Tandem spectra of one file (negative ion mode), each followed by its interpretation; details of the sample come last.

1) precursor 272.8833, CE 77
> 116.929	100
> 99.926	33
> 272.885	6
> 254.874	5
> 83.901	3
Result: Reads as inorganic or metal-containing ion. A better scan would help confirm this. Confidence 0.78. Observed at 17.1 min.

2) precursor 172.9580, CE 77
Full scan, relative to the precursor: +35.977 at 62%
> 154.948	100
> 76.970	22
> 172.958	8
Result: Reads as inorganic or metal-containing ion. Confidence 0.80. Observed at 17.1 min.

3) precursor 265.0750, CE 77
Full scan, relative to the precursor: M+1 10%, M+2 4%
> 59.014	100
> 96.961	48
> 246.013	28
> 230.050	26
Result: Best ion formula, uncertain: C10H17O6S-. A better scan would help confirm this. Confidence 0.87. Observed at 17.1 min.
Peak formulas, by exact mass: 96.961: HO4S- (loss of C10H16O2); 59.014: C2H3O2-

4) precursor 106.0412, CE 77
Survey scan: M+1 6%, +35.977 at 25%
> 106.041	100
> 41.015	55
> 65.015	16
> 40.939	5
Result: Likely formula C5H5N3 ([M-H]-, ion C5H4N3-). Confidence 0.89. Observed at 17.0 min.
Peak formulas, by exact mass: 106.041: C5H4N3- (precursor); 65.015: C3HN2- (loss of C2H3N)

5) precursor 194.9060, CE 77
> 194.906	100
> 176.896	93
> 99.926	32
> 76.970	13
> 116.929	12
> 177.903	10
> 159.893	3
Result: Reads as inorganic or metal-containing ion. Confidence 0.80. Observed at 17.1 min.

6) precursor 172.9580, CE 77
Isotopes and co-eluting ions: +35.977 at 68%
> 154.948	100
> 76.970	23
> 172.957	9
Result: Losses from the precursor: H2O to 154.948. Tentative formulas, best first: C5H2ClN2OS- (score 0.42, explains 60%). Observed at 17.0 min.

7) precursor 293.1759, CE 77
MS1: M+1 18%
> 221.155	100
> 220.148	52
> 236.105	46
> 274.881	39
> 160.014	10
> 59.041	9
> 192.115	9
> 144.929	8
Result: Tentative formulas, best first: C17H25O4- (score 0.86, explains 57%). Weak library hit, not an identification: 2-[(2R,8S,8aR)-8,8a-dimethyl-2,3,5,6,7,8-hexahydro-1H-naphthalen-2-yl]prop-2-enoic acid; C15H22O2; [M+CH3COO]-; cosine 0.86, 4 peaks. Observed at 17.1 min.

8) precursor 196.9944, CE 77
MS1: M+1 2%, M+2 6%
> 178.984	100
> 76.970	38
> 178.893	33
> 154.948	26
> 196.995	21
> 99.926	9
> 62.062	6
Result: Reads as inorganic or metal-containing ion. Confidence 0.80. Observed at 17.1 min.

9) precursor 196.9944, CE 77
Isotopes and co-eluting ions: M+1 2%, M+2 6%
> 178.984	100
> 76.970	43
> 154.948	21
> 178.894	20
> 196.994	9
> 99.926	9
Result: Reads as inorganic or metal-containing ion. Confidence 0.80. Observed at 17.1 min.

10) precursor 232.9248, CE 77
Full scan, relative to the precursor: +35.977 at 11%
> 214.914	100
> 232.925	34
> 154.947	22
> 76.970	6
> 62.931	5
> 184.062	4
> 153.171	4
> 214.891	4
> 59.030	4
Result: Reads as inorganic or metal-containing ion. Confidence 0.80. Observed at 17.1 min.

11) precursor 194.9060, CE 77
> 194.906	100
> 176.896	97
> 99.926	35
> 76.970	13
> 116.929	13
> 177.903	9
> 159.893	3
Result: Reads as inorganic or metal-containing ion. Confidence 0.80. Observed at 17.0 min.

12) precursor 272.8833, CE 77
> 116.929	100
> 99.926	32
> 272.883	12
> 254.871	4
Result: Reads as inorganic or metal-containing ion. A better scan would help confirm this. Confidence 0.78. Observed at 17.1 min.

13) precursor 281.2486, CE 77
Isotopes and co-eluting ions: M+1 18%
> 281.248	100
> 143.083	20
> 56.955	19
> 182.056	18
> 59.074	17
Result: Best ion formula, uncertain: C18H33O2-. Observed at 17.0 min.

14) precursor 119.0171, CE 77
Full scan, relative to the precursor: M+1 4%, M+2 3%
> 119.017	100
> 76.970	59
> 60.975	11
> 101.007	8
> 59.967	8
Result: Best ion formula, uncertain: C4H7O2S-. Class: Sulfonyls. Confidence 0.51. Observed at 17.1 min.
Peak formulas, by exact mass: 119.017: C4H7O2S- (precursor); 101.007: C4H5OS- (loss of H2O); 76.970: CHO2S- (loss of C3H6); 60.975: CHOS- (loss of C3H6O)

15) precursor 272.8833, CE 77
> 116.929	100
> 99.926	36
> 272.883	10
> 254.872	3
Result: Reads as inorganic or metal-containing ion. A better scan would help confirm this. Confidence 0.78. Observed at 17.0 min.

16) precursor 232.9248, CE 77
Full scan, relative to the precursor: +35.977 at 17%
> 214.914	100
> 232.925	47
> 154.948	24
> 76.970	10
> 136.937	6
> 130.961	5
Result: Reads as inorganic or metal-containing ion. Confidence 0.80. Observed at 17.0 min.

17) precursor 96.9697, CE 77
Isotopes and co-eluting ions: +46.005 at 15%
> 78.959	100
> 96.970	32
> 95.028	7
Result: Best ion formula, uncertain: CH2ClO3-. A better scan would help confirm this. Confidence 0.88. Observed at 17.1 min.
Peak formulas, by exact mass: 96.970: CH2ClO3- (precursor); 78.959: CClO2- (loss of H2O)
Chance of each structure for CH3ClO3 [M-H]-: 21% chloromethanetriol, OC(O)(O)Cl; 3% chloro(trioxidanyl)methane, OOOCCl; 76% not listed

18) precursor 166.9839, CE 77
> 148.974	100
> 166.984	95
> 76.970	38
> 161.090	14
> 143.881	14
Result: Reads as inorganic or metal-containing ion. Confidence 0.65. Observed at 17.0 min.

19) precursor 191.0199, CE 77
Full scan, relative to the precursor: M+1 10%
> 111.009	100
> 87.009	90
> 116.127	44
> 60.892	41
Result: Likely Citric acid, O=C(O)CC(O)(CC(=O)O)C(=O)O or a close isomer (C6H8O7, [M-H]-). Confidence 0.76. Observed at 17.1 min.
Peak formulas, by exact mass: 111.009: C5H3O3- (loss of CH4O4); 87.009: C3H3O3- (loss of C3H4O4)
Chance of each structure for C6H8O7 [M-H]-: 48% Citric acid, O=C(O)CC(O)(CC(=O)O)C(=O)O; 13% 2-(dioxiran-3-ylmethyl)-2-hydroxybutanedioic acid, O=C(O)CC(O)(CC1OO1)C(=O)O; 6% 4,5-dehydro-glucuronic acid, O=C(O)C1=C(O)C(O)C(O)C(O)O1; 33% not listed

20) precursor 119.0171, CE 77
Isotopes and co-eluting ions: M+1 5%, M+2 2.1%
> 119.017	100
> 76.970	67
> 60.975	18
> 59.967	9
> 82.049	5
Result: Best ion formula, uncertain: C4H7O2S-. Confidence 0.51. Observed at 17.0 min.
Peak formulas, by exact mass: 119.017: C4H7O2S- (precursor); 76.970: CHO2S- (loss of C3H6); 60.975: CHOS- (loss of C3H6O)

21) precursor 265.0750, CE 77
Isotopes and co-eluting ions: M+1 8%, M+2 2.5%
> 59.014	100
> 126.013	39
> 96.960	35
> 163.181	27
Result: Ion formula C10H17O6S-; adduct and structure open. A better scan would help confirm this. Confidence 0.92. Observed at 17.1 min.
Peak formulas, by exact mass: 96.960: HO4S- (loss of C10H16O2); 59.014: C2H3O2-

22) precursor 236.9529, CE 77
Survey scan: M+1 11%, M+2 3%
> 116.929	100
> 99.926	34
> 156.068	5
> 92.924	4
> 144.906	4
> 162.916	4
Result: Reads as metal adduct ion. Confidence 0.53. Observed at 17.0 min.

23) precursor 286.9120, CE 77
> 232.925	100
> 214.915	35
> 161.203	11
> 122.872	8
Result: Reads as inorganic or metal-containing ion. Confidence 0.65. Observed at 17.1 min.

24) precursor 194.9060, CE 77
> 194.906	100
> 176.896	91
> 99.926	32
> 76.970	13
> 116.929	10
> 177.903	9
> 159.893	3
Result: Reads as inorganic or metal-containing ion. Confidence 0.80. Observed at 17.1 min.

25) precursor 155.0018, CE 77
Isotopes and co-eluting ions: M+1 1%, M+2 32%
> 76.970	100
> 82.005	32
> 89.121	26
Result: Best ion formula, uncertain: C3H7O5S-. A better scan would help confirm this. Confidence 0.89. Observed at 17.1 min.
Peak formulas, by exact mass: 76.970: CHO2S- (loss of C2H6O3)

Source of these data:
Organism or sample type: Escherichia coli
Acquired on: Thermo Orbitrap Exploris 240
Dose: 4x MIC
Time: 0 h
Material: bacterial cell pellet
Strain: clinical isolate
Study: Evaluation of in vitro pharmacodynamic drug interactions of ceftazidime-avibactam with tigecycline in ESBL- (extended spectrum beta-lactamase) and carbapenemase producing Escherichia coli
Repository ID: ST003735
